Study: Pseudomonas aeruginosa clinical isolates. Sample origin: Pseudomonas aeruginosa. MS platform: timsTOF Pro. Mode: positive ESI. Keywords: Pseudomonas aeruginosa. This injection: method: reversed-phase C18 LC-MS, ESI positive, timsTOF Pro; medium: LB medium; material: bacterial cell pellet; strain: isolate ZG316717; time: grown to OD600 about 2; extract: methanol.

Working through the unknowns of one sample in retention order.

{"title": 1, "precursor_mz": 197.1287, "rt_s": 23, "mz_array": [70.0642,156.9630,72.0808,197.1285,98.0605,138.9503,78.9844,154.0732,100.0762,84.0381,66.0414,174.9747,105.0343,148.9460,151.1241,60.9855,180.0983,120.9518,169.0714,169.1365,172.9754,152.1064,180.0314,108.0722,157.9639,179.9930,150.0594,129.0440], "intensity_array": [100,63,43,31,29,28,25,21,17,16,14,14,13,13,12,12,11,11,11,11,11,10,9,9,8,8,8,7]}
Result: Neutral losses: CH3NO to 152.1064, CH2O2 to 151.1241. Best ion formula, uncertain: C10H17N2O2+.

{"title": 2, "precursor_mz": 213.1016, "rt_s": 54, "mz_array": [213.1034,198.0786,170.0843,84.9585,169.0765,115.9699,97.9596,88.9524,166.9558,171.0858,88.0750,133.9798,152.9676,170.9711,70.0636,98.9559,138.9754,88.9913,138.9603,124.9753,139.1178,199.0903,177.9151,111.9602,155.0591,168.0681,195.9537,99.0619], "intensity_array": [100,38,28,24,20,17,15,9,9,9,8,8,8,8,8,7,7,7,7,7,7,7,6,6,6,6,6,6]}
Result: Ion formula C13H13N2O+; adduct and structure open.

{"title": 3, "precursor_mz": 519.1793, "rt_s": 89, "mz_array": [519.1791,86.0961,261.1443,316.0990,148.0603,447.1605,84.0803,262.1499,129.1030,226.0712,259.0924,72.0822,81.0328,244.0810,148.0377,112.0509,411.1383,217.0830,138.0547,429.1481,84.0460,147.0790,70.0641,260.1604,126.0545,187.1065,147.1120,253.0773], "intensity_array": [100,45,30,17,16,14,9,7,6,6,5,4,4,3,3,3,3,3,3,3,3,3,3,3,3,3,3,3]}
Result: Neutral losses: C8H13NO5 to 316.0990. Tentatively (NAG)(NAM)-None, CC(=O)NC1C(OC2C(CO)OC(O)C(NC(C)=O)C2OC(C)C(=O)O)OC(CO)C(O)C1O or a related isomer (C19H32N2O13, [M+Na]+). This scan alone may not settle the call. Estimated probability 0.69.
Ranked candidates for C19H32N2O13 [M+Na]+: (NAG)(NAM)-None, CC(=O)NC1C(OC2C(CO)OC(O)C(NC(C)=O)C2OC(C)C(=O)O)OC(CO)C(O)C1O 0.27 | beta-MurNAc-(1->4)-GlcpNAc, CC(=O)NC1C(O)OC(CO)C(OC2OC(CO)C(O)C(OC(C)C(=O)O)C2NC(C)=O)C1O 0.09 | something else 0.64

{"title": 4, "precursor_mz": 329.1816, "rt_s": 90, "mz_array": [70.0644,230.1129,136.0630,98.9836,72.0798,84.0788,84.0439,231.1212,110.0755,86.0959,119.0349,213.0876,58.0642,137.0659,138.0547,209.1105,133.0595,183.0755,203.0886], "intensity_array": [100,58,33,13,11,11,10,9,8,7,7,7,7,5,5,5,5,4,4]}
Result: Tentatively Val-Pro-Asn, CC(C)C(N)C(=O)N1CCCC1C(=O)NC(CC(N)=O)C(=O)O or a related isomer (C14H24N4O5, [M+H]+). Estimated probability 0.51.
Ranked candidates for C14H24N4O5 [M+H]+: Val-Pro-Asn, CC(C)C(N)C(=O)N1CCCC1C(=O)NC(CC(N)=O)C(=O)O 0.33 | something else 0.67

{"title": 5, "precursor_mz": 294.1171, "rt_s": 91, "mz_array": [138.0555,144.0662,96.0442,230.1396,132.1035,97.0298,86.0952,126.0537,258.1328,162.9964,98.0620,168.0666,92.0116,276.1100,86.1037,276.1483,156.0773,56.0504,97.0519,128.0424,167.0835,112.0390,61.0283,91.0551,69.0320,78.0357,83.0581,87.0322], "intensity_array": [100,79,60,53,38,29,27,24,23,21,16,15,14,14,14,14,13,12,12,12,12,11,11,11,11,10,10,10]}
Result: Tentatively N-Acetylmuramic Acid, CC(=O)NC1C(O)OC(CO)C(O)C1OC(C)C(=O)O or a related isomer (C11H19NO8, [M+H]+).

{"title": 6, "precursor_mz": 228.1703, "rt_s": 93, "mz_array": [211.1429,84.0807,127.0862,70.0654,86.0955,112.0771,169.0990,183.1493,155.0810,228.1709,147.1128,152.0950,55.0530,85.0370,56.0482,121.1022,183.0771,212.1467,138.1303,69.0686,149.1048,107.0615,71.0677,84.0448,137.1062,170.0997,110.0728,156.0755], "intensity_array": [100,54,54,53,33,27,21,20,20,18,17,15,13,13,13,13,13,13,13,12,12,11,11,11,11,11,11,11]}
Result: Neutral losses: NH3 to 211.1429, CH3NO to 183.1493, C3H9NO2 to 137.1062. Best ion formula, uncertain: C11H22N3O2+.

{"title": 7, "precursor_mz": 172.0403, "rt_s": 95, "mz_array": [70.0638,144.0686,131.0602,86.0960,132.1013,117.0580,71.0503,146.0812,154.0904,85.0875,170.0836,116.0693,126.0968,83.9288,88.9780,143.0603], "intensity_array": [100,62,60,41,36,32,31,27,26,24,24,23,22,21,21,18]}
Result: Ion formula C5H11NNaO2S+; adduct and structure open. This ion alone may not settle the call. Some main peaks are unassigned, so the spectrum may be mixed.

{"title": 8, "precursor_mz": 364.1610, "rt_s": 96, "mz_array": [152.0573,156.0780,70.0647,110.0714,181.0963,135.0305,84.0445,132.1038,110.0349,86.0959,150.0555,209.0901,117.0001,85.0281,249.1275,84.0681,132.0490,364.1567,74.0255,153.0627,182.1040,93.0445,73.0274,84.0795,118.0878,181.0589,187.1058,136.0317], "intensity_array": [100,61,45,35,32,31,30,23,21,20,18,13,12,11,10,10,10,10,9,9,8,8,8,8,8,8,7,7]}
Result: Best ion formula, uncertain: C16H22N5O5+. Estimated probability 0.69.
Ranked candidates for C16H23N5O6 [M+H-H2O]+: NC(CCC(=O)O)C(=O)N1CCCC1C(=O)NC(Cc1cnc[nH]1)C(=O)O 0.28 | something else 0.72
